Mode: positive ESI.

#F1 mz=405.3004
above 25% of base peak: m/z 105.0700 [C8H9+]; 133.1012 [C10H13+]; 147.1169 [C11H15+]; 159.1169 [C12H15+]; 161.1326 [C12H17+]; 173.1327 [C13H17+]; 337.2525 [C24H33O+ (CH8O3 lost)]; 369.2789 [C25H37O2+ (2 H2O lost)]; 370.2821; 387.2895 [C25H39O3+ (H2O lost)]
below 25%: m/z 81.0701 [C6H9+]; 115.0754 [C6H11O2+]; 145.1012 [C11H13+]; 371.2577 [C24H35O3+ (CH6O lost)]
Call: [M+H]+ of C25H40O4; probably COC(=O)CCC(C)C1CCC2C3CC(=O)C4CC(O)CCC4(C)C3CCC12C or a near isomer. Likely class: Steroids and steroid derivatives. Observed at 4.8 min.
Possible structures for C25H40O4 [M+H]+ (probability): 0.17 COC(=O)CCC(C)C1CCC2C3CC(=O)C4CC(O)CCC4(C)C3CCC12C; 0.11 COC(=O)CCC(C)C1CCC2C3C(=O)CC4CC(O)CCC4(C)C3CCC12C; 0.06 COC(=O)CCC(C)C1CCC2C3CCC4CC(O)CCC4(C)C34OC4CC12C; 0.03 COC(=O)CCC(C)C1CCC2C3CCC4COC(=O)CCC4(C)C3CCC12C; 0.03 COC(=O)CCC(C)C1CCC2C3CCC4CC(=O)CCC4(C)C3CC(O)C12C; 0.60 other

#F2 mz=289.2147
above 25% of base peak: m/z 60.0449; 81.0701 [C6H9+]; 88.0758; 90.9766; 95.0856 [C7H11+ (C12H18O2 lost)]; 106.0863; 109.1011 [C8H13+ (C11H16O2 lost)]; 133.1012 [C10H13+ (C9H16O2 lost)]; 135.0803 [C9H11O+ (C10H18O lost)]; 135.1170 [C10H15+ (C9H14O2 lost)]; 169.0518; 236.0884; 270.2416; 289.2154 [precursor]
Call: Ion formula probably C19H29O2+. Observed at 4.8 min.

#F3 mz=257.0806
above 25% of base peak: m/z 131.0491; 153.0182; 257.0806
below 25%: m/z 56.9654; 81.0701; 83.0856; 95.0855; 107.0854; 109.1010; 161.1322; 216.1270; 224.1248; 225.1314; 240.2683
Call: Tentatively Pinocembrin, O=C1CC(c2ccccc2)Oc2cc(O)cc(O)c21 or a related isomer (C15H12O4, [M+H]+). Observed at 4.4 min.

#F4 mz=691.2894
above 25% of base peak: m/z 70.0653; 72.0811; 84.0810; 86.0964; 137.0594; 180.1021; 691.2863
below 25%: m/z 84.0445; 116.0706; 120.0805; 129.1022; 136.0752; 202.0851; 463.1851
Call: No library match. No formula scored well. Low-mass fragments fit 120.0805 C8H10N+, 116.0706 C5H10NO2+, 86.0964 C5H12N+, 84.0810 C5H10N+, 84.0445 C4H6NO+, 72.0811 C4H10N+, 70.0653 C4H8N+. Possible markers: 120.0805 (phenylalanine immonium), 86.0964 (leucine or isoleucine immonium), 84.0810 (lysine or pipecolate immonium). Observed at 3.0 min.

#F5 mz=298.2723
above 25% of base peak: m/z 67.0546 [C5H7+]; 69.0338 [C4H5O+]; 81.0701 [C6H9+]; 95.0856 [C7H11+]; 107.0855 [C8H11+ (C10H25NO2 lost)]; 129.0547; 135.0804 [C9H11O+ (C9H25NO lost)]; 280.2630 [C18H34NO+ (H2O lost)]
below 25%: m/z 69.0702 [C5H9+]; 83.0493 [C5H7O+]; 109.1011 [C8H13+ (C10H23NO2 lost)]; 121.1012; 279.2315; 281.2669
Call: Ion C18H36NO2+, likely [M+H]+ of C18H35NO2; structure open. Observed at 4.8 min.

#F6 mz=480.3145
above 25% of base peak: m/z 75.0266 [C3H7S+]; 209.1327 [C16H17+]; 317.1787 [C16H29O4S+ (C11H17N lost)]; 331.0809; 335.1891
below 25%: m/z 81.0701 [C6H9+]; 95.0856 [C7H11+]; 107.0854 [C8H11+]; 109.1010 [C8H13+]; 121.1010; 147.1166 [C11H15+]; 149.0961 [C10H13O+]; 427.2830; 480.3134 [precursor]
Call: Ion C27H46NO4S+, likely [M+H]+ of C27H45NO4S; structure open. Observed at 4.2 min.
Possible structures for C27H45NO4S [M+H]+ (probability): 0.14 CSCCNC(=O)CCC(C)C1CCC2C3C(O)CC4CC(O)CCC4(C)C3CC(=O)C12C (in silico); 0.03 CSCCNC(=O)CCC(C)C1CCC2C3C(=O)C(O)C4CC(O)CCC4(C)C3CCC12C (in silico); 0.83 other

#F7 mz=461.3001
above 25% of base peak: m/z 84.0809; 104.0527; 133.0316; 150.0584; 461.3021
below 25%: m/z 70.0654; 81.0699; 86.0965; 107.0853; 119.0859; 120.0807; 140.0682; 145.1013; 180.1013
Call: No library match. No formula scored well. Low-mass fragments fit 145.1013 C11H13+, 120.0807 C8H10N+, 119.0859 C9H11+, 107.0853 C8H11+, 86.0965 C5H12N+, 84.0809 C5H10N+, 81.0699 C6H9+, 70.0654 C4H8N+. Possible markers: 86.0965 (leucine or isoleucine immonium), 84.0809 (lysine or pipecolate immonium), 70.0654 (proline immonium). Observed at 3.1 min.

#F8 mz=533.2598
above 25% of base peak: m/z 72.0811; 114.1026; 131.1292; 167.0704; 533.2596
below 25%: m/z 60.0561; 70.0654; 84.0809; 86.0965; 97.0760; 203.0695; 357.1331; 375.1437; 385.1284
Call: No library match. Candidate ion formulas, none certain: C26H37N4O8+ (score 0.37, explains 97%). Low-mass fragments fit 131.1292 C5H15N4+, 97.0760 C5H9N2+, 86.0965 C5H12N+, 84.0809 C5H10N+, 72.0811 C4H10N+, 70.0654 C4H8N+. Possible markers: 86.0965 (leucine or isoleucine immonium), 70.0654 (proline immonium). Observed at 2.6 min.

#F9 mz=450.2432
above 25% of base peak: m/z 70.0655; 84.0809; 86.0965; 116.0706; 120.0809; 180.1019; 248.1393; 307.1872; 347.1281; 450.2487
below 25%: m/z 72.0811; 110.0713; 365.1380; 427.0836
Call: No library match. No formula scored well. Low-mass fragments fit 120.0809 C8H10N+, 116.0706 C5H10NO2+, 86.0965 C5H12N+, 84.0809 C5H10N+, 72.0811 C4H10N+, 70.0655 C4H8N+. Possible markers: 120.0809 (phenylalanine immonium), 86.0965 (leucine or isoleucine immonium), 84.0809 (lysine or pipecolate immonium). Observed at 2.5 min.

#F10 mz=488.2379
above 25% of base peak: m/z 140.0682 [C5H8N4O+•]; 177.0547 [C10H9O3+]; 180.1019 [C10H14NO2+]; 267.1698 [C14H23N2O3+]; 303.1694 [C17H23N2O3+ (C3H11N3O6 lost)]; 345.1449 [C18H21N2O5+ (C2H13N3O4 lost)]
below 25%: m/z 70.0655 [C4H8N+]; 86.0966 [C5H12N+]; 95.0854 [C7H11+]; 116.0704 [C5H10NO2+]; 119.0857 [C9H11+]; 145.1008 [C11H13+]; 166.0862 [C9H12NO2+]; 346.1474
Call: Ion formula probably C20H34N5O9+. The call may need more than this one scan. Observed at 3.0 min.
Possible structures for C20H33N5O9 [M+H]+ (probability): 0.15 CC(C)CC(NC(=O)CN)C(=O)N1CC(O)CC1C(=O)NCC(=O)NC(CCC(=O)O)C(=O)O; 0.85 other

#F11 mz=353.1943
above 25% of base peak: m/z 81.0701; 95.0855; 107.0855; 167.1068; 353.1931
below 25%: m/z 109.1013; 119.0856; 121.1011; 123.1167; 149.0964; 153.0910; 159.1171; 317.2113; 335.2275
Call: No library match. No formula scored well. Low-mass fragments fit 159.1171 C12H15+, 149.0964 C10H13O+, 123.1167 C9H15+, 119.0856 C9H11+, 109.1013 C8H13+, 107.0855 C8H11+, 95.0855 C7H11+, 81.0701 C6H9+. Observed at 3.2 min.

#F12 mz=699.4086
above 25% of base peak: m/z 70.0655 [C4H8N+]; 84.0809 [C5H10N+]; 86.0965 [C5H12N+]; 123.1167 [C9H15+]; 202.1072 [C9H16NO4+]; 216.1230
below 25%: m/z 72.0811 [C4H10N+]; 84.0445 [C4H6NO+]; 102.0914 [C5H12NO+]; 116.0705 [C5H10NO2+]; 145.0493 [C6H9O4+]; 159.0658; 284.1859; 699.4010 [precursor]
Call: Ion formula probably C36H55N6O8+. Another ion of the same compound would help confirm this. Observed at 2.4 min.

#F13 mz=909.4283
above 25% of base peak: m/z 371.2576 [C24H35O3+]
below 25%: m/z 70.0653 [C4H8N+]; 75.9506; 86.0962 [C5H12N+]; 244.0949; 289.1502 [C11H21N4O5+]; 336.3551; 353.2472 [C24H33O2+]; 369.2412 [C24H33O3+]; 387.2498 [C19H35N2O6+]; 389.2722; 502.3558; 643.2620; 896.1586
Call: Ion formula probably C50H61N4O12+. Another ion of the same compound would help confirm this. Observed at 3.5 min.

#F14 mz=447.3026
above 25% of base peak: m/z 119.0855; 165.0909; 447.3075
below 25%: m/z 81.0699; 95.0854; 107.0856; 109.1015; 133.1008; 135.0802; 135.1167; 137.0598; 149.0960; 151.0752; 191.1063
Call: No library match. No formula scored well. Low-mass fragments fit 135.1167 C10H15+, 133.1008 C10H13+, 119.0855 C9H11+, 109.1015 C8H13+, 107.0856 C8H11+, 95.0854 C7H11+, 81.0699 C6H9+. Observed at 5.0 min.

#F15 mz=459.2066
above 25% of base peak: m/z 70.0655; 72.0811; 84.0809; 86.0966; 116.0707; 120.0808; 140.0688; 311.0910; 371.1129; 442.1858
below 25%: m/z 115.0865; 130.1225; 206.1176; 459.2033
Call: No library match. No formula scored well. Low-mass fragments fit 120.0808 C8H10N+, 116.0707 C5H10NO2+, 115.0865 C5H11N2O+, 86.0966 C5H12N+, 84.0809 C5H10N+, 72.0811 C4H10N+, 70.0655 C4H8N+. Possible markers: 120.0808 (phenylalanine immonium), 86.0966 (leucine or isoleucine immonium), 84.0809 (lysine or pipecolate immonium). Observed at 2.6 min.

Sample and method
Sample origin: Mus musculus
MS platform: Q Exactive
Preparation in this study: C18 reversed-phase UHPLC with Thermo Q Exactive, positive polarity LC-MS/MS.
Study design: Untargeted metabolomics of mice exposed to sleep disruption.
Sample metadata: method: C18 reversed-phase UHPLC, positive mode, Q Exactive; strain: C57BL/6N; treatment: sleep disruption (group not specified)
Title: ONR MouseStudy
